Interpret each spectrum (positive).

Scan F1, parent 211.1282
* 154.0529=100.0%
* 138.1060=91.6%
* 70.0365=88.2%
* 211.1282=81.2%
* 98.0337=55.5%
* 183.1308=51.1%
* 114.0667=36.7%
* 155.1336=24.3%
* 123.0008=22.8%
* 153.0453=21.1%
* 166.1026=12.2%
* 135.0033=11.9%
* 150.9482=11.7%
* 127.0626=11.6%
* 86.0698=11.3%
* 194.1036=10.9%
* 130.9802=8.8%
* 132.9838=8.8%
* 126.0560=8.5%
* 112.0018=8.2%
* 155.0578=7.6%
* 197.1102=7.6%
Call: By mass alone: 114.0667 C4H8N3O+. RT = 88 s

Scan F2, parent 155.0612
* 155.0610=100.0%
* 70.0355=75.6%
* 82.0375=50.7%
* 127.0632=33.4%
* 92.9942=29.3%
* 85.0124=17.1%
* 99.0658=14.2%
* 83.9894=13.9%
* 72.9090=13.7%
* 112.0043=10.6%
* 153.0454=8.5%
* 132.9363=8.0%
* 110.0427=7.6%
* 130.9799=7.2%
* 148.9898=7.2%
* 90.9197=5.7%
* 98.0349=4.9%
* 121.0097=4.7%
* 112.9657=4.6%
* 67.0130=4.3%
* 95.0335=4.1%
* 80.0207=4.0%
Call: Unassigned. RT = 24 s

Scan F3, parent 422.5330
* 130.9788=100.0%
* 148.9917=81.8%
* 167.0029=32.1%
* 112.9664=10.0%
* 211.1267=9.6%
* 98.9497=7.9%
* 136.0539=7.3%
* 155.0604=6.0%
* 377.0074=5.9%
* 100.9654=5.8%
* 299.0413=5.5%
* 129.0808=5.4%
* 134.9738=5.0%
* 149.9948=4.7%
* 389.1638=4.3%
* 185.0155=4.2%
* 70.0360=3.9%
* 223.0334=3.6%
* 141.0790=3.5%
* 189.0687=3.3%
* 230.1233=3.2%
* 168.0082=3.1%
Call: Reads as inorganic or metal-containing ion. RT = 59 s

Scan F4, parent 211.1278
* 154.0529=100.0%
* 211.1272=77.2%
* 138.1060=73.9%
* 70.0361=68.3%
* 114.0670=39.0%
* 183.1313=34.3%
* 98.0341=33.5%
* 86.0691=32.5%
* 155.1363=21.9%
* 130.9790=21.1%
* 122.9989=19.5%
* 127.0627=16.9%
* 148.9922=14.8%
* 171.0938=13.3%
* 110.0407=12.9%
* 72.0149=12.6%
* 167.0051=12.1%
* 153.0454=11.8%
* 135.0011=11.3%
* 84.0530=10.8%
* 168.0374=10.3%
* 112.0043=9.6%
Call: Unassigned. RT = 42 s

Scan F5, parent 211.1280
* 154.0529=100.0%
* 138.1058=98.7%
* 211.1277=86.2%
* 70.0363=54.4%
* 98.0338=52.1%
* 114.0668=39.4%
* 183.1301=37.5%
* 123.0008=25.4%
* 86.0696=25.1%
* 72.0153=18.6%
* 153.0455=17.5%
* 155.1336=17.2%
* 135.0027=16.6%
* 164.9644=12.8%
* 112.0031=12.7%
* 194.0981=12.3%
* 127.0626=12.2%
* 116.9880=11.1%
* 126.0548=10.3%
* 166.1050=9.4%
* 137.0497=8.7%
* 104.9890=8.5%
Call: Unknown. RT = 4 s

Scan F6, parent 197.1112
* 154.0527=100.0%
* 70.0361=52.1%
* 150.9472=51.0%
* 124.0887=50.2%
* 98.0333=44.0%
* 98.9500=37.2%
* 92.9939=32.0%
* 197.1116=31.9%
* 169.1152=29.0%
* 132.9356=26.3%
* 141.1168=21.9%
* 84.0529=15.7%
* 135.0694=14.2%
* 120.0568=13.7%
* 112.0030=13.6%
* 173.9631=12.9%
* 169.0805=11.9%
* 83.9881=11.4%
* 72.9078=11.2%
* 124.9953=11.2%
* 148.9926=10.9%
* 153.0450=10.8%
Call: Precursor loses CO to 169.1152, C2H4 to 169.0805. RT = 33 s

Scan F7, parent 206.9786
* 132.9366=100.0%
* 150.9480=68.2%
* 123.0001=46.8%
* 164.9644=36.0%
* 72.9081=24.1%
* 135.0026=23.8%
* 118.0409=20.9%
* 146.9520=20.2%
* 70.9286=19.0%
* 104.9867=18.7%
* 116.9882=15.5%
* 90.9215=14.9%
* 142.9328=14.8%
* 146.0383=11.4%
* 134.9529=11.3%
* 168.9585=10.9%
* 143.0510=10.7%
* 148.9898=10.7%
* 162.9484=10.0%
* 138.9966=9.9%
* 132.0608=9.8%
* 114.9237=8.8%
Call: Reads as inorganic or metal-containing ion. RT = 72 s

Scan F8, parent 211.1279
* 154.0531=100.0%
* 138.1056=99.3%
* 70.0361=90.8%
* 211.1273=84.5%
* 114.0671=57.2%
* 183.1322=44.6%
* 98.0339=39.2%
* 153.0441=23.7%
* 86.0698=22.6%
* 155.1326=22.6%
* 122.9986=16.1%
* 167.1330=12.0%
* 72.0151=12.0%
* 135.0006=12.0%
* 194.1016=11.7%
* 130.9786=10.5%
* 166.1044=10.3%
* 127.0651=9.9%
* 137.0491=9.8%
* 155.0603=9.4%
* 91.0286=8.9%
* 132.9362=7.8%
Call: Precursor loses NH3 to 194.1016, CO to 183.1322. RT = 123 s

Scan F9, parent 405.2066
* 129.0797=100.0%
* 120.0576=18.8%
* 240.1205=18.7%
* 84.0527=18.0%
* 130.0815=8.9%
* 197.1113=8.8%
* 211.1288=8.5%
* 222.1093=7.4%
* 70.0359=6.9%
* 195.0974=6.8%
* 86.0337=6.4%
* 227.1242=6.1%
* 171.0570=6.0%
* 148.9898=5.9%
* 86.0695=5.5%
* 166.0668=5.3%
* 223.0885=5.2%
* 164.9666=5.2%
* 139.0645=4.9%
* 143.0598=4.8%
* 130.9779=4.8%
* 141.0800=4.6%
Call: Reads as magnesium adduct ion (MgC14H34N2O8Na+). RT = 126 s

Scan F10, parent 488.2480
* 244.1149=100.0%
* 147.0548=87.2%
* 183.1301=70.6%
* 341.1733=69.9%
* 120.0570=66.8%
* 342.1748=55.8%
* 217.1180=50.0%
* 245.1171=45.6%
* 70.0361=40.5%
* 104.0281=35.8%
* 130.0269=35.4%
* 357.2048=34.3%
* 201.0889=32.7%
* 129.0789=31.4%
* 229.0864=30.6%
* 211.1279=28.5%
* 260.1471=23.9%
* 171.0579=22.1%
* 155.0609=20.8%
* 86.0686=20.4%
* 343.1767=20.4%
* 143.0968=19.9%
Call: By mass alone: 155.0609 C10H7N2+, 147.0548 C8H7N2O+. RT = 131 s

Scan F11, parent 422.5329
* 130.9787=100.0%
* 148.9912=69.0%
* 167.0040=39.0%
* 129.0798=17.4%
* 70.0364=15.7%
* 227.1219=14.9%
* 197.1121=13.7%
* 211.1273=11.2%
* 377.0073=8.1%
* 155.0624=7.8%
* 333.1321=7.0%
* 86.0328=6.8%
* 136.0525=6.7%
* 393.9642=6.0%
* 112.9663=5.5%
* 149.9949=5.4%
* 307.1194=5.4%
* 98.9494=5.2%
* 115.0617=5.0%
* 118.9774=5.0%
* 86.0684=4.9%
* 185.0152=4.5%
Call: Reads as inorganic or metal-containing ion. RT = 129 s

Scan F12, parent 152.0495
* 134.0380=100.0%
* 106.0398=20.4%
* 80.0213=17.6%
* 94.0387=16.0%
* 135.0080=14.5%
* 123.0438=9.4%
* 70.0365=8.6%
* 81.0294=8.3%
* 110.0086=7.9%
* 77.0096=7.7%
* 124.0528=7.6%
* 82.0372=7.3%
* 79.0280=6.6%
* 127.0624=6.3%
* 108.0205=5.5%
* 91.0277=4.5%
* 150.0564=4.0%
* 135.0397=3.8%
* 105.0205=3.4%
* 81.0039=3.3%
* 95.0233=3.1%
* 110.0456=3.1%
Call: Precursor loses H2O to 134.0380. RT = 21 s

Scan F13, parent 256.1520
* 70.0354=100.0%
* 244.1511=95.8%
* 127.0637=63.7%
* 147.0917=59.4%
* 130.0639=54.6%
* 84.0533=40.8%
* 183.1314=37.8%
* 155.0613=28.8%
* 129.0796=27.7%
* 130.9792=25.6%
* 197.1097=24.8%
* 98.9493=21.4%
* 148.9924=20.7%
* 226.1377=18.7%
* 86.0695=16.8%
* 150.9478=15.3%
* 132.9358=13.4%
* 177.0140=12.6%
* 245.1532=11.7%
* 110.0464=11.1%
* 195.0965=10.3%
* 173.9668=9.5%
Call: By mass alone: 147.0917 C9H11N2+. RT = 65 s

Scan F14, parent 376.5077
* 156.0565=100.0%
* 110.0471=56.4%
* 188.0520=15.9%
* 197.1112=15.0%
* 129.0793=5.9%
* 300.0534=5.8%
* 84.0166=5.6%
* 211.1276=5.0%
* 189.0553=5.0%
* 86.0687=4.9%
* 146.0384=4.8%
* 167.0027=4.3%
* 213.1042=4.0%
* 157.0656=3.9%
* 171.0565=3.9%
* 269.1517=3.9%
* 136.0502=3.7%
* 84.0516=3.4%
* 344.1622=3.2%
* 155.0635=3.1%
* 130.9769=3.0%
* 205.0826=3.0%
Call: Reads as inorganic or metal-containing ion. A better scan would help confirm this. RT = 48 s

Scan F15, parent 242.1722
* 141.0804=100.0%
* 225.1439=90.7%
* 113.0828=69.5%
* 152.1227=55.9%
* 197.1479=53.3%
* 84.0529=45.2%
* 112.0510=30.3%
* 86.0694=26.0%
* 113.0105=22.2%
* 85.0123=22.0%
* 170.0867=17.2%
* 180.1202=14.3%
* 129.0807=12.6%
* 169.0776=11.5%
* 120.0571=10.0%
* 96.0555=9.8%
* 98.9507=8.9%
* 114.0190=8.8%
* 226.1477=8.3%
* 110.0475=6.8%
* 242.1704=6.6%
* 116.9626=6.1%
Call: Unassigned. RT = 42 s

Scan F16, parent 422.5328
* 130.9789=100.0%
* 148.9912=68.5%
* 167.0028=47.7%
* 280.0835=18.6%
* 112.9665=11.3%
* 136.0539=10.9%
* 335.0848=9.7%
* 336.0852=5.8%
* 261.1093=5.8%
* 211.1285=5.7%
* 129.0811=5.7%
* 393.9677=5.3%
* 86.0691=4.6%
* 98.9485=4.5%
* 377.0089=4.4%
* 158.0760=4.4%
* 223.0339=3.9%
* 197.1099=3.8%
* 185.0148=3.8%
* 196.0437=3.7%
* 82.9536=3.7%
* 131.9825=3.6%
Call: Reads as inorganic or metal-containing ion. RT = 98 s

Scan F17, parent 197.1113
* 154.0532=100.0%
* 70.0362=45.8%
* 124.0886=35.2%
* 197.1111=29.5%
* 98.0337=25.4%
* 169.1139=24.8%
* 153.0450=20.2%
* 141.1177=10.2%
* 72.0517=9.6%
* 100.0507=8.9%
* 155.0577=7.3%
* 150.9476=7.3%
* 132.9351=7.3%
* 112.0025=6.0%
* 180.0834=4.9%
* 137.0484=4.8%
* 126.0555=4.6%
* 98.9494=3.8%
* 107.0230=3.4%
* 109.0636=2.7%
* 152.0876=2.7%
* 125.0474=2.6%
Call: By mass alone: 100.0507 C3H6N3O+. RT = 93 s

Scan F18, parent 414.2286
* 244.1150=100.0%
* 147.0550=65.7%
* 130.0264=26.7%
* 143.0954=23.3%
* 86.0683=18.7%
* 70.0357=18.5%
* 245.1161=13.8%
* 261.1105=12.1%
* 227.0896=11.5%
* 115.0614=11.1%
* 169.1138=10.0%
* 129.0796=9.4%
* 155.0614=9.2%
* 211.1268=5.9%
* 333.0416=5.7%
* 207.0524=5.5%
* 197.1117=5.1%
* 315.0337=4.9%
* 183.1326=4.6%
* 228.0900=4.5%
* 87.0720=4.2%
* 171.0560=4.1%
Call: Reads as magnesium adduct ion (MgC18H36N3O4S+). RT = 79 s

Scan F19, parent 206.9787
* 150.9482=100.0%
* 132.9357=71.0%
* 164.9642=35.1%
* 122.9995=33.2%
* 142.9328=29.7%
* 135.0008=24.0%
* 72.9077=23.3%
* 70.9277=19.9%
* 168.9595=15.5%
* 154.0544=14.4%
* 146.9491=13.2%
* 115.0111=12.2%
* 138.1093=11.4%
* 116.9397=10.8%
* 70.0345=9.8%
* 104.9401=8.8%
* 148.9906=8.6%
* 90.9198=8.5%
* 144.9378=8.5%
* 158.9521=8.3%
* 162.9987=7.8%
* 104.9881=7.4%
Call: Reads as inorganic or metal-containing ion. RT = 13 s

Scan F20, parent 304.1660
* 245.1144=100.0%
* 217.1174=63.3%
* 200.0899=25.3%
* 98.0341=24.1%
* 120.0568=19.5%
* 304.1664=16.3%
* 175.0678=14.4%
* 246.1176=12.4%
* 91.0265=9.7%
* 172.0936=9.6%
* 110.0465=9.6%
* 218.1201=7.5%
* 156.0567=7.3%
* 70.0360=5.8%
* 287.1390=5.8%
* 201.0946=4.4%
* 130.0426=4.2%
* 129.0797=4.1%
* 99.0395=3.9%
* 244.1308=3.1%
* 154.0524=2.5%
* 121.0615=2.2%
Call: Reads as magnesium adduct ion (MgC14H29O3Cl+). RT = 61 s

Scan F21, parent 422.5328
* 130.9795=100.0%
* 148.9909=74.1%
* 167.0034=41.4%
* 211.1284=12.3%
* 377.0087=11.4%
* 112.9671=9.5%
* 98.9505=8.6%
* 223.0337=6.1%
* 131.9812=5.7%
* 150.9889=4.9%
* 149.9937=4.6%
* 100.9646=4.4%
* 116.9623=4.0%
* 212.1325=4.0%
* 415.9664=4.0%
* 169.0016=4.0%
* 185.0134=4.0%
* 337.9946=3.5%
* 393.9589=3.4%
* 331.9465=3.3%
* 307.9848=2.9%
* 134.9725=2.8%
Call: Reads as inorganic or metal-containing ion. RT = 6 s

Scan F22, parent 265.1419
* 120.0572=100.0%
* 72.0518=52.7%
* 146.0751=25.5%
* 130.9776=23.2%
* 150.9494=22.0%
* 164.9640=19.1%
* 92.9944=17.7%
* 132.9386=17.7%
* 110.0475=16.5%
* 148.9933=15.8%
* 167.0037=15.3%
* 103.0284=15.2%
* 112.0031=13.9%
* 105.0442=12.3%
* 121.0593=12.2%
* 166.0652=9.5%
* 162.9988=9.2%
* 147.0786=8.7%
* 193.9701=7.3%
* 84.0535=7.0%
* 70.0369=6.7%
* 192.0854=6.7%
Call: By mass alone: 105.0442 C6H5N2+. RT = 120 s

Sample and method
Organism or sample type: Staphylococcus sp.
Instrument: impact HD
Study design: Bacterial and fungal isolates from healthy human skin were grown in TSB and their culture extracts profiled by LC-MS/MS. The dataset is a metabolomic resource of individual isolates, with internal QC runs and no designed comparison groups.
Extract: SPE HLB, 100% MeOH elution
Material: culture extract of skin isolate
Setting: human skin isolate
Medium: TSB
Title: Human Skin Microbiome Isolates
